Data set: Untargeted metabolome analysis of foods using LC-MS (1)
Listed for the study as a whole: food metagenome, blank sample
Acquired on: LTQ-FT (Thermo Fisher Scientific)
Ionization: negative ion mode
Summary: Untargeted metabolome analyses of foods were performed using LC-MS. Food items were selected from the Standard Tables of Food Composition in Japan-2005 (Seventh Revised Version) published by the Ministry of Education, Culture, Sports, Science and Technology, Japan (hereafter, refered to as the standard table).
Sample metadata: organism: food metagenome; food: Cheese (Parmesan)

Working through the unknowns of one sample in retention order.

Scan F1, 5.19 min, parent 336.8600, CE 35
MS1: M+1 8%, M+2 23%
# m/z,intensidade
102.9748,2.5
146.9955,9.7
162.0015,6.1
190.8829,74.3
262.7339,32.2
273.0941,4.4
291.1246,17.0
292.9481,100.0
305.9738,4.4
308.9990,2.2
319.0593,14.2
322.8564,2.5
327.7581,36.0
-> Likely inorganic or metal-containing ion.

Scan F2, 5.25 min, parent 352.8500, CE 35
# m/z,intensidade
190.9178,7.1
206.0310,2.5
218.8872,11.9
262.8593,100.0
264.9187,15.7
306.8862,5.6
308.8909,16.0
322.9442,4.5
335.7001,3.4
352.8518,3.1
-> Likely inorganic or metal-containing ion.

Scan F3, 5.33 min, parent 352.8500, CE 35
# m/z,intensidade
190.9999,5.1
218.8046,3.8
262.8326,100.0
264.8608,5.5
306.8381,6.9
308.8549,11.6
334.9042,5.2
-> Likely inorganic or metal-containing ion.

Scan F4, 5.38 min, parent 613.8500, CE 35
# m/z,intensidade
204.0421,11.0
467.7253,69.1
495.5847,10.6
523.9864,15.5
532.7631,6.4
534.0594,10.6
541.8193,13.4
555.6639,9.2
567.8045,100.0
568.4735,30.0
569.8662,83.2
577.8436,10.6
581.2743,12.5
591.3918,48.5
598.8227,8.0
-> Likely inorganic or metal-containing ion. The spectrum may be mixed.

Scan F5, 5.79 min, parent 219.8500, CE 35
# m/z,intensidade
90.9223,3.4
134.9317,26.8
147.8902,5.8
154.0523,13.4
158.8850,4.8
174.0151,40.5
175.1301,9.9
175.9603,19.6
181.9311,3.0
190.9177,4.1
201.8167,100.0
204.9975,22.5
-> Likely inorganic or metal-containing ion.

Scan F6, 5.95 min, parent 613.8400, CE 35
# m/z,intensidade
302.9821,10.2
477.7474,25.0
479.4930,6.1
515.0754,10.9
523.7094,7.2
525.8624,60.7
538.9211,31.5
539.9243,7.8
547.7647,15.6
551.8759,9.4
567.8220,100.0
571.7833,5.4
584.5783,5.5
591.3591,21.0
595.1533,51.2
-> Likely inorganic or metal-containing ion. The spectrum may be mixed.

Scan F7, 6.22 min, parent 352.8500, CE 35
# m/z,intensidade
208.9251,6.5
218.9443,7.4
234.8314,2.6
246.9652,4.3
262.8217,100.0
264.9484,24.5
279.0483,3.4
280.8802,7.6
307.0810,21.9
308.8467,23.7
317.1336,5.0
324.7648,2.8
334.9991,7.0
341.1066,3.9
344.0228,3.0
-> Likely inorganic or metal-containing ion.

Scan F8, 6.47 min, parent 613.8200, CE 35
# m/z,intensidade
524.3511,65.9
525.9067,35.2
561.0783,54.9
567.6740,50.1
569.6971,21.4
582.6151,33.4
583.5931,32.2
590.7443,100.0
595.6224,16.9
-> Likely inorganic or metal-containing ion. The spectrum may be mixed.

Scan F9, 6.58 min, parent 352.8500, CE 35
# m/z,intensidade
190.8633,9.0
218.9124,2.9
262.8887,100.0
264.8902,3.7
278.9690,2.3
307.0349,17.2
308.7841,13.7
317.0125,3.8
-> Likely inorganic or metal-containing ion.

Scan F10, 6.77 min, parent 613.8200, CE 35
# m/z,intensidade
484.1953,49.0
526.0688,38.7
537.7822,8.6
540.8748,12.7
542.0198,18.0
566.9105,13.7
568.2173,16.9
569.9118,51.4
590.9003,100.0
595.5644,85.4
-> Likely inorganic or metal-containing ion. The spectrum may be mixed.

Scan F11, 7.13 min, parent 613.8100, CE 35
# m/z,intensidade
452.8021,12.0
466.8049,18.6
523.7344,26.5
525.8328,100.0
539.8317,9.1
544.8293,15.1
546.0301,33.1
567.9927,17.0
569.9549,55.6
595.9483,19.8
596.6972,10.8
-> Likely inorganic or metal-containing ion. The spectrum may be mixed.

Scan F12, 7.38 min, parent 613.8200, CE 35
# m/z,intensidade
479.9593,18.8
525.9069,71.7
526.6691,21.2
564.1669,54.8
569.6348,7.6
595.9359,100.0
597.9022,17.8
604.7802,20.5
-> Likely inorganic or metal-containing ion. The spectrum may be mixed.

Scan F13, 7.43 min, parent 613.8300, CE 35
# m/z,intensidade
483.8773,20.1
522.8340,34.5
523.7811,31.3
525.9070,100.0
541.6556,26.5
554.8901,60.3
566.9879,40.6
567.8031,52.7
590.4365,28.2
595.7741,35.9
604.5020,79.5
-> Likely inorganic or metal-containing ion. The spectrum may be mixed.

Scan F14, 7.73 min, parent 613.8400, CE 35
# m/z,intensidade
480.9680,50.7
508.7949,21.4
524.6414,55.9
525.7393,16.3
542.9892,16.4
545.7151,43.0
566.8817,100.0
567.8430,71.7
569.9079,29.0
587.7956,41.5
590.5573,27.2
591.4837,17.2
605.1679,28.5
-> Likely inorganic or metal-containing ion. The spectrum may be mixed.

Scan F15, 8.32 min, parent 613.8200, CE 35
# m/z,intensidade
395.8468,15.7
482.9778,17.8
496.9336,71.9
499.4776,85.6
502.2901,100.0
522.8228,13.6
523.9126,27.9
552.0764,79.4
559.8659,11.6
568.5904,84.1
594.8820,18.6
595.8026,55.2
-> Likely inorganic or metal-containing ion.

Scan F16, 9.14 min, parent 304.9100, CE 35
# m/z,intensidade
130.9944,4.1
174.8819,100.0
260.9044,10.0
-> Likely inorganic or metal-containing ion. The spectrum may be mixed.

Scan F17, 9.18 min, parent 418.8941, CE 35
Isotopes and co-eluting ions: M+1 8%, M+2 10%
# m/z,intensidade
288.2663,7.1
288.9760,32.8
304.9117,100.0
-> Likely inorganic or metal-containing ion.

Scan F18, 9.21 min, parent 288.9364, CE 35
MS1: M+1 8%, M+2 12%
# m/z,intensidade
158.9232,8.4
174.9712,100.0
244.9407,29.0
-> Likely inorganic or metal-containing ion.

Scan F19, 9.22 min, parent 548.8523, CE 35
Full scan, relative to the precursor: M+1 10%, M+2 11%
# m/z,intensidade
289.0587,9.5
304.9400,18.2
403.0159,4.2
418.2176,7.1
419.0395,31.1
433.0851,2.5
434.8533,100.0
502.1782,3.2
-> Likely inorganic or metal-containing ion. This scan alone may not settle the call.

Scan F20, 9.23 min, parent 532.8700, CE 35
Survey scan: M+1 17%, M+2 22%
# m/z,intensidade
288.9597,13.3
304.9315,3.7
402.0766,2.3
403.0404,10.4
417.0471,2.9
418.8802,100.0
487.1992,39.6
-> Likely inorganic or metal-containing ion. This scan alone may not settle the call.

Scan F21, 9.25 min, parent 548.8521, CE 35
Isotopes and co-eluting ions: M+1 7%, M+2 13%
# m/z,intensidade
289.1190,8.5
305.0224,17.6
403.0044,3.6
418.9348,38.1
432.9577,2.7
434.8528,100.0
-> Likely inorganic or metal-containing ion. This scan alone may not settle the call.

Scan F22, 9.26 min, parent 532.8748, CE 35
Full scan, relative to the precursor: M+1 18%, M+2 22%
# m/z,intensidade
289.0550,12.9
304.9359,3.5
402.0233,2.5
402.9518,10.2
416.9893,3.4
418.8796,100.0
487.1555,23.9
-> Likely inorganic or metal-containing ion. This scan alone may not settle the call.

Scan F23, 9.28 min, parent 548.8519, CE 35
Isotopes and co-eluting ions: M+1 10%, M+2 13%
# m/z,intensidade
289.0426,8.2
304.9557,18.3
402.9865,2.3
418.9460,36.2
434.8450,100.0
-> Likely inorganic or metal-containing ion.

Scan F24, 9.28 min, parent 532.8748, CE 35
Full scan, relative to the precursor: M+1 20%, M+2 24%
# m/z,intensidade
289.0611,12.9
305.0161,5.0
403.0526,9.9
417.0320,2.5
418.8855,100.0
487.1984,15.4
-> Likely inorganic or metal-containing ion.

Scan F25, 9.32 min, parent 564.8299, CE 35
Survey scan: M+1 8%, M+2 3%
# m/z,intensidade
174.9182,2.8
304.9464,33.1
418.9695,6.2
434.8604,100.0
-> Likely inorganic or metal-containing ion.
